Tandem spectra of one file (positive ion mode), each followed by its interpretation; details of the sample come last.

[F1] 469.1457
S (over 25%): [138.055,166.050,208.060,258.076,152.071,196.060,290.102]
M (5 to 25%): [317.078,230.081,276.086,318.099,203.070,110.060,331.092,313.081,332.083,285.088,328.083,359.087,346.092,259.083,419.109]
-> Candidate ion formulas, none certain: C20H25N2O11+ (93% of fragment height); C21H29N2O6S2+ (100% of fragment height). The first would be C20H24N2O11 as [M+H]+. Assuming C20H25N2O11+: fragment formulas: 419.109 C19H19N2O9+, 359.087 C17H15N2O7+, 346.092 C17H16NO7+, 331.092 C16H15N2O6+, 328.083 C17H14NO6+, 317.078 C15H13N2O6+, 290.102 C15H16NO5+, 285.088 C15H13N2O4+, 276.086 C14H14NO5+, 258.076 C14H12NO4+, 230.081 C13H12NO3+, 208.060 C10H10NO4+, 203.070 C12H11O3+, 196.060 C9H10NO4+, 166.050 C8H8NO3+, 152.071 C8H10NO2+, 138.055 C7H8NO2+, 110.060 C6H8NO+. RT 80 s.

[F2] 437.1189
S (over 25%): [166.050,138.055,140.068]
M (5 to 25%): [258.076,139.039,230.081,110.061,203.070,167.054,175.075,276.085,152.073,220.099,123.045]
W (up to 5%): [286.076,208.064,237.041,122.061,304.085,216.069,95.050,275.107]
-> Small ions: 139.039 C7H7O3+, 138.055 C7H8NO2+. RT 80 s.

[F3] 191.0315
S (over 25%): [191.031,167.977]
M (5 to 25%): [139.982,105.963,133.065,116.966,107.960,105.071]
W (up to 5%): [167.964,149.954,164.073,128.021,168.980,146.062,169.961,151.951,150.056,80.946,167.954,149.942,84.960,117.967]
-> The ion is C8H8NaO4+. This ion alone may not settle the call. Much of the strong signal is not assigned to this ion. RT 80 s.

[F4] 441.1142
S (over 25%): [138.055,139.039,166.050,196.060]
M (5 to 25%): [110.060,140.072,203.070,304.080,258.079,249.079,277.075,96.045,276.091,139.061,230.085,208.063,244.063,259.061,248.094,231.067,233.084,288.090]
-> Small ions: 139.039 C7H7O3+, 138.055 C7H8NO2+. RT 81 s.

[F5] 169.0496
S (over 25%): [141.054 [C7H9O3+],169.049 [C8H9O4+ (precursor)]]
M (5 to 25%): [126.031 [C6H6O3+•],142.058,111.008 [C5H3O3+]]
-> Likely formula C8H8O4 ([M+H]+, ion C8H9O4+). (p = 0.90). RT 82 s.
Structure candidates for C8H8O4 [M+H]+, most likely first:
  3-methoxy-6-methylcyclohex-5-ene-1,2,4-trione, COC1C(=O)C=C(C)C(=O)C1=O 0.14
  2,5-dihydroxy-3-methoxybenzaldehyde, COc1cc(O)cc(C=O)c1O 0.06
  3-methoxy-5-methylcyclohex-5-ene-1,2,4-trione, COC1C(=O)C(=O)C=C(C)C1=O 0.06
  not listed 0.74

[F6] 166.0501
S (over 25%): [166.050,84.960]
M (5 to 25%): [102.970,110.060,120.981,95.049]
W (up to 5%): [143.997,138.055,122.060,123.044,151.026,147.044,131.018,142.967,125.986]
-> Reads as calcium adduct ion (CaC2H12N3O3+). (p = 0.59). RT 83 s.

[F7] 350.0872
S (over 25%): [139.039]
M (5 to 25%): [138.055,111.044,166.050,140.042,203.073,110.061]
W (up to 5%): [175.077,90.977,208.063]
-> Small ions: 139.039 C7H7O3+, 138.055 C7H8NO2+, 111.044 C6H7O2+. RT 83 s.

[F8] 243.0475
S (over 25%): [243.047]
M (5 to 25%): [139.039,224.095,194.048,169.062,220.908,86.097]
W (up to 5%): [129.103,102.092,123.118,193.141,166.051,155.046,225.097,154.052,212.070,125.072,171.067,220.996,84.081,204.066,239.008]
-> No annotation. RT 83 s.

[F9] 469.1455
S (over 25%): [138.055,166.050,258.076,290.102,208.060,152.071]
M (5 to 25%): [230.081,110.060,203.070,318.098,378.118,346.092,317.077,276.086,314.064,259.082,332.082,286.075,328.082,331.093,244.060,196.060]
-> Candidate ion formulas, none certain: C20H25N2O11+ (96% of fragment height). The first would be C20H24N2O11 as [M+H]+. Assuming C20H25N2O11+: peaks explained: 378.118 C18H20NO8+, 346.092 C17H16NO7+, 331.093 C16H15N2O6+, 328.082 C17H14NO6+, 318.098 C16H16NO6+, 317.077 C15H13N2O6+, 290.102 C15H16NO5+, 276.086 C14H14NO5+, 259.082 C11H15O7+, 258.076 C14H12NO4+, 244.060 C13H10NO4+, 230.081 C13H12NO3+, 208.060 C10H10NO4+, 203.070 C12H11O3+, 196.060 C9H10NO4+, 166.050 C8H8NO3+, 152.071 C8H10NO2+, 138.055 C7H8NO2+, 110.060 C6H8NO+. RT 86 s.

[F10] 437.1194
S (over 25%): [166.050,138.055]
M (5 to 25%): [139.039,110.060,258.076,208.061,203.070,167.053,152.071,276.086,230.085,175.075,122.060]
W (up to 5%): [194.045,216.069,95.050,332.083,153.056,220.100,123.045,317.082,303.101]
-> Small ions: 152.071 C8H10NO2+, 139.039 C7H7O3+, 138.055 C7H8NO2+, 122.060 C7H8NO+, 110.060 C6H8NO+. RT 86 s.

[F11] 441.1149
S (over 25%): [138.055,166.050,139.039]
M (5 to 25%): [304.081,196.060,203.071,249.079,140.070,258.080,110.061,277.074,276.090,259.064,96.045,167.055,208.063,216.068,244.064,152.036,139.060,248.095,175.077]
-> Small ions: 139.039 C7H7O3+, 138.055 C7H8NO2+. RT 87 s.

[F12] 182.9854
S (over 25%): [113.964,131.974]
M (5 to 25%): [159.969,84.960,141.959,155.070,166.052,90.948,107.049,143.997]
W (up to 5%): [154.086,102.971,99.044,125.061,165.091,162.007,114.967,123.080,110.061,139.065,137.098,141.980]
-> Likely inorganic or metal-containing ion. (p = 0.80). RT 87 s.

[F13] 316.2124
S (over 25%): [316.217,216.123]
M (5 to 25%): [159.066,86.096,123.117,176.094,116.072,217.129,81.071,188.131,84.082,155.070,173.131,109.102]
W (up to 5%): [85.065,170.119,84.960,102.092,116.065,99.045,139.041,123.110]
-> Candidate ion formulas, none certain: C16H30NO5+ (47% of fragment height). Small ions: 123.117 C9H15+, 86.096 C5H12N+, 85.065 C5H9O+. RT 88 s.

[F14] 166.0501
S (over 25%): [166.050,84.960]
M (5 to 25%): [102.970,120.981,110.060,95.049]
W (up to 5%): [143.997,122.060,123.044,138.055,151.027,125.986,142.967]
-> Reads as calcium adduct ion (CaC2H12N3O3+). (p = 0.59). RT 89 s.

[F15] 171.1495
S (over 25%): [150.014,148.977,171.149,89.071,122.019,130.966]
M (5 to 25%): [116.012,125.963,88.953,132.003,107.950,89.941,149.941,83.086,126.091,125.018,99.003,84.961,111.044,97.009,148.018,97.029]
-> The ion is C9H19N2O+. May be an in-source fragment. Much of the strong signal is not assigned to this ion. RT 89 s.

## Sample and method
Organism or sample type: Zea mays with Bacillus subtilis
Acquired on: Q-Exactive
Study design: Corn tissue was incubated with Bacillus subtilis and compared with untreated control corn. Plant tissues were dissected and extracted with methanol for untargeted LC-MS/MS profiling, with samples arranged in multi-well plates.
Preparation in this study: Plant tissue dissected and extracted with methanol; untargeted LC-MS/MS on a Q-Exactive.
Sample metadata: treatment: Bacillus subtilis inoculation; extract: methanol; material: corn plant tissue
Title: Corn-Bacillus Interaction V
MassIVE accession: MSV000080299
